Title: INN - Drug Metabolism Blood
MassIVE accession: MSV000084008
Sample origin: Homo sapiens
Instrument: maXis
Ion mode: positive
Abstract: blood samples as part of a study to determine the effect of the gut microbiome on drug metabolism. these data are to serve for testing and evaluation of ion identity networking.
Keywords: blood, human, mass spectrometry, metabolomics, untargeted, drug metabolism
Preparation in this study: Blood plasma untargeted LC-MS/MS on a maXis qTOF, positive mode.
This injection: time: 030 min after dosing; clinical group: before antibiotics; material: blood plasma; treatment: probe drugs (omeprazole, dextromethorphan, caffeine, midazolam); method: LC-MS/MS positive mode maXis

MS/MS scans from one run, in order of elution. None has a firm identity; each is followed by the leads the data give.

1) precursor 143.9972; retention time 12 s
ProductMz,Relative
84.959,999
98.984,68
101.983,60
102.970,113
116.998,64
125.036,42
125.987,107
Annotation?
Reads as inorganic or metal-containing ion. (p = 0.80)

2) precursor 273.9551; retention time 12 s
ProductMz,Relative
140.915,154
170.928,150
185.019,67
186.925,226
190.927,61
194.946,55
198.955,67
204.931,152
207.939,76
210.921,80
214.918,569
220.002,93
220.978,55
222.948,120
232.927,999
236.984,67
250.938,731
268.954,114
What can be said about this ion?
Reads as inorganic or metal-containing ion. (p = 0.80)

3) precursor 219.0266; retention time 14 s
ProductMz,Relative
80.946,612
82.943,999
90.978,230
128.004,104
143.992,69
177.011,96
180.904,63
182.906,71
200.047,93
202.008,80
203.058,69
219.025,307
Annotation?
Reads as inorganic or metal-containing ion. A better scan would help confirm this. (p = 0.78)

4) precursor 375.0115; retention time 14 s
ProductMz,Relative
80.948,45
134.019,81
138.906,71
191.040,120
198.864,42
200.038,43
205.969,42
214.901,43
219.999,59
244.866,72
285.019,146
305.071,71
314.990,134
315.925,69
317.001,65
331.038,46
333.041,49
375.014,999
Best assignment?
Precursor loses C2H4O2 to 314.990.

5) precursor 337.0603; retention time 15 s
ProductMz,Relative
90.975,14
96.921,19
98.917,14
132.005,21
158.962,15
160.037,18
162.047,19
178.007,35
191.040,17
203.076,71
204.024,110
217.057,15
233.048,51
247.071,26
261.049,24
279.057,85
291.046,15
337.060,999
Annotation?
Ranked ion formulas (unconfirmed): C13H13N4O5S+ 0.13.

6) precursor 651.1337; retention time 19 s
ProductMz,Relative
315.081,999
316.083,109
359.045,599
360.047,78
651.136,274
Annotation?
Ranked ion formulas (unconfirmed): C30H28NaO15+ 0.25.

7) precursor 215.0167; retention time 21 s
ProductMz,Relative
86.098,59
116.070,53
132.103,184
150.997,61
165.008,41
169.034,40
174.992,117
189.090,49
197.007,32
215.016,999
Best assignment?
Precursor loses H2O to 197.007.

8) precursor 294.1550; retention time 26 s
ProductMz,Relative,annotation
132.065,264,C5H10NO3+
160.061,999,C6H10NO4+
161.064,69,
Best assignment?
Likely formula C12H23NO7 ([M+H]+, ion C12H24NO7+). Class: Carboxylic acids and derivatives. (p = 0.77)

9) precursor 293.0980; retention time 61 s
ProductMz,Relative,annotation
88.038,49,C3H6NO2+
132.039,41,
132.066,161,C5H10NO3+
160.061,999,C6H10NO4+
161.049,47,
167.998,62,
247.091,97,C9H15N2O6+
254.995,49,
268.939,63,
279.999,52,
291.232,45,
293.100,141,precursor
Annotation?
Tentatively EDTA, O=C(O)CN(CCN(CC(=O)O)CC(=O)O)CC(=O)O (C10H16N2O8, [M+H]+). Class: Carboxylic acids and derivatives. A better scan would help confirm this. (p = 0.61).
Ranked candidates for C10H16N2O8 [M+H]+: EDTA, O=C(O)CN(CCN(CC(=O)O)CC(=O)O)CC(=O)O, p=0.61; O=COCN(CCN(CC(=O)O)CC(=O)O)COC=O, p=0.07; EDDS, O=C(O)CC(NCCNC(CC(=O)O)C(=O)O)C(=O)O, p=0.03; something else, p=0.29

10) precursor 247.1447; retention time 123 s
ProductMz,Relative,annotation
98.992,51,
123.161,40,
124.093,51,
144.155,46,
145.082,44,
146.060,323,C9H8NO+
188.071,999,C11H10NO2+
189.073,189,
208.954,49,
Identity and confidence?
Composition C14H19N2O2+; not identified further. A better scan would help confirm this. (p = 0.98)

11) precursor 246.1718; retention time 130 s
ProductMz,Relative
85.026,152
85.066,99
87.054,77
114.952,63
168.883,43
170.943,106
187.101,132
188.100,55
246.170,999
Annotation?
Best ion formula, uncertain: C12H24NO4+.

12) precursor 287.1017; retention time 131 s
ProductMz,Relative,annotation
151.049,114,
174.893,59,
177.092,114,C11H13O2+
189.007,166,
258.076,163,C12H13NNaO4+
270.074,125,C13H13NNaO4+
287.102,999,precursor
Best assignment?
Likely Phenylacetylglutamine, NC(=O)CCC(NC(=O)Cc1ccccc1)C(=O)O (C13H16N2O4, [M+Na]+). Class: Carboxylic acids and derivatives. A better scan would help confirm this. (p = 0.83).
Ranked candidates for C13H16N2O4 [M+Na]+: Phenylacetylglutamine, NC(=O)CCC(NC(=O)Cc1ccccc1)C(=O)O, p=0.83; something else, p=0.17

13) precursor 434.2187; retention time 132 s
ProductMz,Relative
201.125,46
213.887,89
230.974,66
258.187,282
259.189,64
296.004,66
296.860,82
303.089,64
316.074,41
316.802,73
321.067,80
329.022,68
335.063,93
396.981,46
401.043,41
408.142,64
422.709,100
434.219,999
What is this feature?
Best ion formula, uncertain: C23H32NO7+. A better scan would help confirm this.

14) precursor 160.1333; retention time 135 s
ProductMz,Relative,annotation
97.103,83,
103.083,61,
114.129,999,C7H16N+
116.020,46,
116.042,94,
141.957,61,
160.133,351,precursor
Which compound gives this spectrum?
Composition C8H18NO2+; not identified further. Class: Carboxylic acids and derivatives. A better scan would help confirm this. (p = 0.98)

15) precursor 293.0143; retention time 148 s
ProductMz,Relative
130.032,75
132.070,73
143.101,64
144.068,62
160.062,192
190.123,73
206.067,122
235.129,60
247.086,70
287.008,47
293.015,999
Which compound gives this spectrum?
Composition C9H10N4NaO2S2+; not identified further. Another ion of the same compound would help confirm this.

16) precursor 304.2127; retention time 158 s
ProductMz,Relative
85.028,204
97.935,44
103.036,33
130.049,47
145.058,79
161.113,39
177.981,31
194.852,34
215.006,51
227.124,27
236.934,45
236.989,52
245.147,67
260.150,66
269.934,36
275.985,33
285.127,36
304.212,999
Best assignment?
Composition C15H30NO5+; not identified further. A better scan would help confirm this.

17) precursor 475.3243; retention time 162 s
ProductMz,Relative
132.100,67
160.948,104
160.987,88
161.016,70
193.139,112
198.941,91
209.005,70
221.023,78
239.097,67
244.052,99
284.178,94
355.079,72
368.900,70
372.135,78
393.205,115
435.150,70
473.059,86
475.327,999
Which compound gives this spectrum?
Composition C24H44N4NaO4+; not identified further. Another ion of the same compound would help confirm this.

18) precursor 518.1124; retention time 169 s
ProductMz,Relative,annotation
176.026,48,
203.038,92,
205.035,33,
297.057,44,
298.051,27,
324.071,668,
325.072,125,
326.068,198,
342.081,300,C18H14ClFN3O+
343.084,50,
344.078,104,
518.112,999,precursor
What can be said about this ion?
[M+H]+ of C24H21ClFN3O7; a weak lead is 1-hydroxymidazolam beta-glucuronide, O=C(O)C1OC(OCc2ncc3n2-c2ccc(Cl)cc2C(c2ccccc2F)=NC3)C(O)C(O)C1O or something close to it. Class: Benzodiazepines. (p = 0.66).
Ranked candidates for C24H21ClFN3O7 [M+H]+: 1-hydroxymidazolam beta-glucuronide, O=C(O)C1OC(OCc2ncc3n2-c2ccc(Cl)cc2C(c2ccccc2F)=NC3)C(O)C(O)C1O, p=0.66; 4-hydroxymidazolam beta-glucuronide, Cc1ncc2n1-c1ccc(Cl)cc1C(c1ccccc1F)=NC2OC1OC(C(=O)O)C(O)C(O)C1O, p=0.05; something else, p=0.29

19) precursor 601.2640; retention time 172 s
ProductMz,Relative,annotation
157.136,41,
225.101,62,C14H13N2O+
236.059,41,
238.126,45,C9H20NO6+
240.087,53,C11H14NO5+
240.124,39,C12H18NO4+
255.115,173,
285.125,188,
299.142,54,
300.149,67,C20H18N3+
301.120,449,
301.152,235,
302.125,117,
302.157,94,
322.132,40,
411.154,59,
485.156,53,
601.265,999,precursor
Which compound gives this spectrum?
Likely formula C33H36N4O7 ([M+H]+, ion C33H37N4O7+). Class: Tetrapyrroles and derivatives. A better scan would help confirm this. (p = 0.87)

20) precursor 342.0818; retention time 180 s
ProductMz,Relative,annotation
143.825,84,
173.915,59,
176.023,57,
205.035,32,
296.053,38,
298.063,38,
300.137,80,
308.046,65,
322.017,38,
324.068,751,C18H12ClFN3+
326.066,76,
327.074,61,
339.049,61,
340.131,50,
340.286,48,
342.084,999,precursor
Which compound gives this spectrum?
Likely alpha-Hydroxymidazolam, OCc1ncc2n1-c1ccc(Cl)cc1C(c1ccccc1F)=NC2 (C18H13ClFN3O, [M+H]+). Class: Benzodiazepines. (p = 0.71).
Ranked candidates for C18H13ClFN3O [M+H]+: alpha-Hydroxymidazolam, OCc1ncc2n1-c1ccc(Cl)cc1C(c1ccccc1F)=NC2, p=0.71; 4-hydroxymidazolam, Cc1ncc2n1-c1ccc(Cl)cc1C(c1ccccc1F)=NC2O, p=0.06; something else, p=0.23

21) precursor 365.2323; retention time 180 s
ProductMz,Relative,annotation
133.102,94,C10H13+
136.122,94,
150.134,121,
171.074,91,
196.094,89,
201.125,107,
212.066,78,
239.188,105,
293.187,148,C21H25O+
299.218,91,C17H31O4+
308.953,91,
311.195,223,
321.025,99,
329.210,537,C21H29O3+
330.211,107,
347.152,91,
347.223,999,C21H31O4+
348.224,126,
Annotation?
Tentatively Tetrahydrocortisone, CC12CCC(O)CC1CCC1C2C(=O)CC2(C)C1CCC2(O)C(=O)CO (C21H32O5, [M+H]+). (p = 0.56).
Ranked candidates for C21H32O5 [M+H]+: Tetrahydrocortisone, CC12CCC(O)CC1CCC1C2C(=O)CC2(C)C1CCC2(O)C(=O)CO, p=0.56; 18-Hydroxy-11-dehydrotetrahydrocorticosterone, CC12CCC(O)CC1CCC1C2C(=O)CC2(CO)C(C(=O)CO)CCC12, p=0.06; Tetrahydroaldosterone, CC12CCC(O)CC1CCC1C2C2CC3(C(O)O2)C(C(=O)CO)CCC13, p=0.05; something else, p=0.33

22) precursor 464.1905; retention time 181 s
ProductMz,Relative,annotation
161.060,92,C10H9O2+
163.147,50,C12H19+
177.116,104,
203.068,258,
204.076,87,
220.935,47,
229.160,71,C16H21O+
266.945,61,
286.204,57,
288.159,999,C17H22NO3+
289.170,96,
319.245,63,
330.950,71,
347.222,68,
420.915,57,
457.127,50,
458.281,73,
464.194,611,precursor
Identity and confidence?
Likely formula C23H29NO9 ([M+H]+, ion C23H30NO9+). Class: Organooxygen compounds. A better scan would help confirm this. (p = 0.90).
Ranked candidates for C23H29NO9 [M+H]+: COc1cc(C=CC=CC(=O)N2CCCCC2)ccc1OC1OC(C(=O)O)C(O)C(O)C1O (in silico), p=0.18; something else, p=0.82

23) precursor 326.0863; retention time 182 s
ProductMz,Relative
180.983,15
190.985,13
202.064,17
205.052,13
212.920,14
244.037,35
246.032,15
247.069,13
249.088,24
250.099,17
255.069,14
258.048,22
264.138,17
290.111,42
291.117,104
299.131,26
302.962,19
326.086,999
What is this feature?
Tentatively Midazolam, Cc1ncc2n1-c1ccc(Cl)cc1C(c1ccccc1F)=NC2 (C18H13ClFN3, [M+H]+).

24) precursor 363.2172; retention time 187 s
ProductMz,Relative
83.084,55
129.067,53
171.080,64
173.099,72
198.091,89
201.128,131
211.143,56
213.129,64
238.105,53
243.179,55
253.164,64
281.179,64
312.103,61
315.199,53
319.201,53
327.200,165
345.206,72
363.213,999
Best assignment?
Composition C21H31O5+; not identified further. A better scan would help confirm this.

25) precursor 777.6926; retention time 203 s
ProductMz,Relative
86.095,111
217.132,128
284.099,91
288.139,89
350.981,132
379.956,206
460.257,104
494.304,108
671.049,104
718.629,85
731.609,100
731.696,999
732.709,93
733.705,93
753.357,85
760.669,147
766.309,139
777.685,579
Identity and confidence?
Precursor loses NH3 to 760.669. Fragments with one fitting formula: 86.095 C5H12N+.
